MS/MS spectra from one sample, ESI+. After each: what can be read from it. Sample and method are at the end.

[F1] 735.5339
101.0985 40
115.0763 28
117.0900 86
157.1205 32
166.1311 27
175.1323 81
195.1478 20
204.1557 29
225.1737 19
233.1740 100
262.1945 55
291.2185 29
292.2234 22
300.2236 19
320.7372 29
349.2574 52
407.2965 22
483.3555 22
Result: By mass alone: 115.0763 C6H11O2+. RT = 531 s

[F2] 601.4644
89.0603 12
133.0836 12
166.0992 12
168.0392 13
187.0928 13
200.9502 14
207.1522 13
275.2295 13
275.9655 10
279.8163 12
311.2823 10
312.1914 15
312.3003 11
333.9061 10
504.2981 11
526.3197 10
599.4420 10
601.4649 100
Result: Best ion formula, uncertain: C32H66NaO8+. Another ion of the same compound would help confirm this. RT = 531 s

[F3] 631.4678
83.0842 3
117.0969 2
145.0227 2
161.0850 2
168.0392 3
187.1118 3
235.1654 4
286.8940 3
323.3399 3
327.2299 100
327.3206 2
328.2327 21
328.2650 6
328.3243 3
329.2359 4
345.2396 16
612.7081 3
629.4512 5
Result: Best ion formula, uncertain: C40H64NaO4+. RT = 532 s

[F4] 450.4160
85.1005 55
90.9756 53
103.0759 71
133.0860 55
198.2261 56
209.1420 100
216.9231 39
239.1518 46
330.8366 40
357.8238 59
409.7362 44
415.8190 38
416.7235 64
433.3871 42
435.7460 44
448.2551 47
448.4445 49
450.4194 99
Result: Precursor loses NH3 to 433.3871. By mass alone: 85.1005 C6H13+. RT = 534 s

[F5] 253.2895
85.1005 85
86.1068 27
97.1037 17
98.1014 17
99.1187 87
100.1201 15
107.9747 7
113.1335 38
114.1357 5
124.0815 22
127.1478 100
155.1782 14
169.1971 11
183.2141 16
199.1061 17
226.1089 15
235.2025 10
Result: Best ion formula, uncertain: C18H37+. A better scan would help confirm this. RT = 536 s

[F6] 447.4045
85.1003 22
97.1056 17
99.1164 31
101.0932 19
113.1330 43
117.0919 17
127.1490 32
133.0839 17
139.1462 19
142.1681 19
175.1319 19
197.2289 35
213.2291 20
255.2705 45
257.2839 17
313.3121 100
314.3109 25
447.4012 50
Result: Best ion formula, uncertain: C26H55O5+. A better scan would help confirm this. RT = 536 s

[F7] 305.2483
85.1006 10 C6H13+
99.1197 9
105.0338 6 C7H5O+
108.1194 7
113.1354 10
116.9715 7
123.0437 100 C7H7O2+
124.0481 15
141.0571 9
146.9952 7
183.2102 7 C13H27+
187.0932 8
199.1707 7 C12H23O2+
223.1264 8
240.8768 9
253.9117 8
262.9075 7
263.8941 7
Result: Ion C20H33O2+, likely [M+H]+ of C20H32O2; structure open. RT = 536 s.
Structure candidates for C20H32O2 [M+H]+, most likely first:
- tridecyl benzoate, CCCCCCCCCCCCCOC(=O)c1ccccc1 20%
- 11-methyldodecyl benzoate, CC(C)CCCCCCCCCCOC(=O)c1ccccc1 15%
- [(2R)-tridecan-2-yl] benzoate, CCCCCCCCCCCC(C)OC(=O)c1ccccc1 4%
- 3-methyldodecyl benzoate, CCCCCCCCCC(C)CCOC(=O)c1ccccc1 3%
- (2-butyl-2-methyloctyl) benzoate, CCCCCCC(C)(CCCC)COC(=O)c1ccccc1 3%
- something else 55%

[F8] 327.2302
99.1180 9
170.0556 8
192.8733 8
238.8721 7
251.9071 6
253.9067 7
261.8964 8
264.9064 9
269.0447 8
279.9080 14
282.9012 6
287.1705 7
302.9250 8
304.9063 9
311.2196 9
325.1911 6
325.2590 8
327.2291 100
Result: Best ion formula, uncertain: C20H32NaO2+. Another ion of the same compound would help confirm this. RT = 537 s

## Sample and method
Study organism: Homo sapiens
MS platform: maXis
Sample: method: UPLC-Q-TOF maXis positive mode; material: personal beauty product
Dataset: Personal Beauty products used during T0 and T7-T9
